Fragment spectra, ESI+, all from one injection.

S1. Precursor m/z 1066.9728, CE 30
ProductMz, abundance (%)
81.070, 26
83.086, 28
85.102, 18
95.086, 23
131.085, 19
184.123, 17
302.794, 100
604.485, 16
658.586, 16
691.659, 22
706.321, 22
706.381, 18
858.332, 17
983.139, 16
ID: Not annotated. Retention 1366 s.

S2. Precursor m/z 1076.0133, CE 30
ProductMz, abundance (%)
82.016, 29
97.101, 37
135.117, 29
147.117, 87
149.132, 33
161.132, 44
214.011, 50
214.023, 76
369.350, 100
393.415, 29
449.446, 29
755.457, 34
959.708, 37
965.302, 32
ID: Unknown. Retention 1366 s.

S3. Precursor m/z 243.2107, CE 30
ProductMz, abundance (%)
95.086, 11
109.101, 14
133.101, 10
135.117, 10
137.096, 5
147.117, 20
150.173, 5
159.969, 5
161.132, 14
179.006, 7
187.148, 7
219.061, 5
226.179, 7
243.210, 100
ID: Neutral losses: C4H8 to 187.148. Retention 1367 s.

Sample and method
Mass spectrometer: Thermo Q Exactive HF-X Orbitrap
Method: data-dependent MS2, positive mode
Run type: pooled QC
Sample metadata: material: Hep3B Cells; chromatography: Reversed phase; Thermo Accucore C30 (150 x 2.1mm,2.6um)
Dataset: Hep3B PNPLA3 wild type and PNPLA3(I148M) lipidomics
